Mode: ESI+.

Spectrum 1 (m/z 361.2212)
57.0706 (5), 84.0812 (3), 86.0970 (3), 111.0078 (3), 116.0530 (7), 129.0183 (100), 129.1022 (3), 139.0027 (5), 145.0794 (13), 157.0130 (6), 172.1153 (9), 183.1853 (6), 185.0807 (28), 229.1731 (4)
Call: [M+H]+ of C18H32O7; probably Tributyl citrate, CCCCOC(=O)CC(O)(CC(=O)OCCCC)C(=O)OCCCC or a near isomer. Likely class: Carboxylic acids and derivatives. (p = 0.88). tR 1720 s.
Fragment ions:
  185.0807 C9H13O4+
  157.0130 C6H5O5+
  129.0183 C5H5O4+
  57.0706 C4H9+
Structure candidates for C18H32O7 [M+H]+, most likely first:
  Tributyl citrate, CCCCOC(=O)CC(O)(CC(=O)OCCCC)C(=O)OCCCC 0.48
  tris(2-methylpropyl) 2-hydroxypropane-1,2,3-tricarboxylate, CC(C)COC(=O)CC(O)(CC(=O)OCC(C)C)C(=O)OCC(C)C 0.05
  none of these 0.47

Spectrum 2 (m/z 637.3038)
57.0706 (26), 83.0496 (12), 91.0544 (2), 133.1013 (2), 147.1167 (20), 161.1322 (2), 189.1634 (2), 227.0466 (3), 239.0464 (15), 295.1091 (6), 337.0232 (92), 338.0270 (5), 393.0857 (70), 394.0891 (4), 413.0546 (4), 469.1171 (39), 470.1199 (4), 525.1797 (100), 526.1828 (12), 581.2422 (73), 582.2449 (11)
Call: Tentative composition C33H51O8P2+. (p = 0.58). tR 2111 s.
Fragment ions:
  581.2422 C29H43O8P2+
  525.1797 C25H35O8P2+
  469.1171 C21H27O8P2+
  413.0546 C17H19O8P2+
  393.0857 C15H23O8P2+
  337.0232 C11H15O8P2+
  295.1091 C15H20O4P+
  239.0464 C11H12O4P+
  147.1167 C11H15+
  83.0496 C5H7O+
  57.0706 C4H9+
Structure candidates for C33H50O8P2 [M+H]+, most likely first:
  CC(C)(C)c1ccc(OP2(=O)OCC3(CO2)COP(=O)(Oc2ccc(C(C)(C)C)cc2C(C)(C)C)OC3)c(C(C)(C)C)c1 0.31
  none of these 0.69

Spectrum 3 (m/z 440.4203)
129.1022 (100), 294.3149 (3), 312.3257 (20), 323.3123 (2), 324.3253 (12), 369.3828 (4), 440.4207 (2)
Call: Formula candidates: C26H54N3O2+ (score 0.61, explains 60%). If right, neutral C26H53N3O2, [M+H]+. Assuming C26H54N3O2+: fragment formulas: 312.3257 C20H42NO+, 129.1022 C6H13N2O+. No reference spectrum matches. tR 2101 s.

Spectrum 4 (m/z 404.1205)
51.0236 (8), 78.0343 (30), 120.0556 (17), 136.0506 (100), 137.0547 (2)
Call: Small ions: 120.0556 C6H6N3+, 78.0343 C5H4N+, 51.0236 C4H3+. Formula candidates: C20H19N3NaO5+ (score 0.13, explains 81%). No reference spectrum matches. tR 1720 s.

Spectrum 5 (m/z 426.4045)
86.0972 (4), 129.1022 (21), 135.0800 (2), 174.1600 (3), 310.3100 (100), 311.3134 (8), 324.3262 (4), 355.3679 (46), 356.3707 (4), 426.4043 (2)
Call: Formula candidates: C25H52N3O2+ (score 0.47, explains 86%). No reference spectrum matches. tR 2085 s.

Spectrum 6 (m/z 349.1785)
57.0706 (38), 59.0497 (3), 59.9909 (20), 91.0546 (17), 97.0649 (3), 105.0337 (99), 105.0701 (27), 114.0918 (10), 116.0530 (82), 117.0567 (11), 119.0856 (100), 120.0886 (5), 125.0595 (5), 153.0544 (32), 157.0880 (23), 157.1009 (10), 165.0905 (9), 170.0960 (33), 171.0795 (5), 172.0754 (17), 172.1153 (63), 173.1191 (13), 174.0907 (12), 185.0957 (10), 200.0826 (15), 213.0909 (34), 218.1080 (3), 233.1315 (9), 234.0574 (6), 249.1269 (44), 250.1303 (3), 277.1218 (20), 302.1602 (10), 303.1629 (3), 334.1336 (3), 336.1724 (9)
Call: Small ions: 157.1009 C12H13+, 119.0856 C9H11+, 114.0918 C6H12NO+, 105.0701 C8H9+, 91.0546 C7H7+, 57.0706 C4H9+. Commonly read as 91.0546 (benzyl or tropylium), though other structures fit. Formula candidates: C15H29N2O5S+ (score 0.19, explains 78%). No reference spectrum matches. tR 1586 s.

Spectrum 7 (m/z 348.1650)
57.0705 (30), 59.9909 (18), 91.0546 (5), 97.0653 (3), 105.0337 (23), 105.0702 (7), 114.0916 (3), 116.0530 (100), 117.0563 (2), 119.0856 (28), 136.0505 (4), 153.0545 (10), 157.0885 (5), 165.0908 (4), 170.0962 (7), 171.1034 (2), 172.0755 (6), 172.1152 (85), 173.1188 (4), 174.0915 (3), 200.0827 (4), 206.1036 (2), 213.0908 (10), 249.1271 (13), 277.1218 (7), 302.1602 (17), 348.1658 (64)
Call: Neutral losses: CH2O2 to 302.1602. Small ions: 119.0856 C9H11+, 105.0702 C8H9+, 91.0546 C7H7+, 57.0705 C4H9+. Formula candidates: C16H30NO3S2+ (score 0.24, explains 80%). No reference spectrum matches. tR 1587 s.

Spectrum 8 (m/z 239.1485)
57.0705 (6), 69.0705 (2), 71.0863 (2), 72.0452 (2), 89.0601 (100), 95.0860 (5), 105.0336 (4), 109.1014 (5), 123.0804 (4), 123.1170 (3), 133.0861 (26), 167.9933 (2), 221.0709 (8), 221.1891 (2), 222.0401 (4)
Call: Likely pentaethylene glycol, OCCOCCOCCOCCOCCO (C10H22O6, [M+H]+). Likely class: Organooxygen compounds. (p = 0.86). tR 1720 s.
Fragment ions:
  133.0861 C6H13O3+ from *CCOCCOCCO
  123.0804 C8H11O+
  109.1014 C8H13+
  105.0336 C7H5O+
  95.0860 C7H11+
  89.0601 C4H9O2+ from *CCOCCO
  57.0705 C4H9+
Structure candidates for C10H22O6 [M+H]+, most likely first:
  pentaethylene glycol, OCCOCCOCCOCCOCCO 0.86
  none of these 0.14

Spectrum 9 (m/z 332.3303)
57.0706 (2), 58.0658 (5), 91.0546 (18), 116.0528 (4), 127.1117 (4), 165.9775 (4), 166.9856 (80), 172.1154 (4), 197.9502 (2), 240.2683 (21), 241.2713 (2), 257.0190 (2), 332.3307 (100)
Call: The ion is C23H42N+. tR 2084 s.

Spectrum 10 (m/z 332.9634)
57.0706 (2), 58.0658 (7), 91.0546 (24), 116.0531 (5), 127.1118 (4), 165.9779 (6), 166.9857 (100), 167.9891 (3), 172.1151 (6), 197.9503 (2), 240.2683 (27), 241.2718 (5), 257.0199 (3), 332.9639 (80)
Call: The ion at 166.9857 would be the monomer if this is a proton-bound dimer. Small ions: 91.0546 C7H7+, 58.0658 C3H8N+. Commonly read as 91.0546 (benzyl or tropylium), though other structures fit. No confident formula. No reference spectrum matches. tR 2087 s.

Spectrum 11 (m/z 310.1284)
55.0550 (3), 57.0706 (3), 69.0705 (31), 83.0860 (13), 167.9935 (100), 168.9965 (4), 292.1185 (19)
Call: Likely formula C16H23NOS2 ([M+H]+, ion C16H24NOS2+). Likely class: Benzothiazoles. (p = 0.79). tR 1911 s.
Fragment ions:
  292.1185 C16H22NS2+
  167.9935 C7H6NS2+
  83.0860 C6H11+
  69.0705 C5H9+

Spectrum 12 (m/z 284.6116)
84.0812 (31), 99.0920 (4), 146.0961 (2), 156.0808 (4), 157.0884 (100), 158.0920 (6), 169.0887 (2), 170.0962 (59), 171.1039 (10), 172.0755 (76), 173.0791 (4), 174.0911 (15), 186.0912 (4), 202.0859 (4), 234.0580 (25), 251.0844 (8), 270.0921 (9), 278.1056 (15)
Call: Small ions: 84.0812 C5H10N+. Commonly read as 84.0812 (lysine or pipecolate immonium), though other structures fit. No confident formula. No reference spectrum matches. tR 1571 s.

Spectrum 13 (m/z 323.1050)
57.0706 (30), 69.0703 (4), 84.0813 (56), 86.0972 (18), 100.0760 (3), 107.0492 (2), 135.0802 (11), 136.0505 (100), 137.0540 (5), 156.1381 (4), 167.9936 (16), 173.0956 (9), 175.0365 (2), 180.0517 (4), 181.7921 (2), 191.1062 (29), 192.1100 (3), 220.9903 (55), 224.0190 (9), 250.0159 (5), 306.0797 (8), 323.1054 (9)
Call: Tentative composition C15H19N2O4S+. This scan alone may not settle the call. (p = 0.68). tR 1747 s.
Fragment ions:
  323.1054 precursor
  306.0797 C15H16NO4S+
  191.1062 C12H15O2+
  173.0956 C12H13O+
  135.0802 C9H11O+
  86.0972 C5H12N+
  84.0813 C5H10N+
  57.0706 C4H9+

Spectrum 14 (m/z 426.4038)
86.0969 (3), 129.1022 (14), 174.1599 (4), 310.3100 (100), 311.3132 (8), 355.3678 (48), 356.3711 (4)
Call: Formula candidates: C25H52N3O2+ (score 0.35, explains 84%). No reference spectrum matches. tR 2050 s.

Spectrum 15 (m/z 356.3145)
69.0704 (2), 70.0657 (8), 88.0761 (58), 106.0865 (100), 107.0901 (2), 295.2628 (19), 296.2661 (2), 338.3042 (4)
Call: Tentatively the lipid FA 17:1 amide of diethanolamine (C21H41NO3, [M+H]+). (p = 0.59). tR 1902 s.
Fragment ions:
  295.2628 C19H35O2+
  106.0865 C4H12NO2+
  88.0761 C4H10NO+
  70.0657 C4H8N+

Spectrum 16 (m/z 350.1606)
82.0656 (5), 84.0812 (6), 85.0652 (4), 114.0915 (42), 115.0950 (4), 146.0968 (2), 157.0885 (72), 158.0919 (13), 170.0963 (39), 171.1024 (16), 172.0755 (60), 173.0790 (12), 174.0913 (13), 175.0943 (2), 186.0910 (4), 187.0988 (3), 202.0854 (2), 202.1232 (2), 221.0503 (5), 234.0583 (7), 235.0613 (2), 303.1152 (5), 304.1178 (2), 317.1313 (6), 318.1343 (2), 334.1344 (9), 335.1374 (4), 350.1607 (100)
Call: Likely formula C18H24N2O3S ([M+H]+, ion C18H25N2O3S+). Likely class: Naphthalenes. The selected precursor is its M+1 isotope peak. (p = 0.88). tR 1534 s.

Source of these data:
Source given for the study: environmental samples
Method: carboxylic derivatization
Title: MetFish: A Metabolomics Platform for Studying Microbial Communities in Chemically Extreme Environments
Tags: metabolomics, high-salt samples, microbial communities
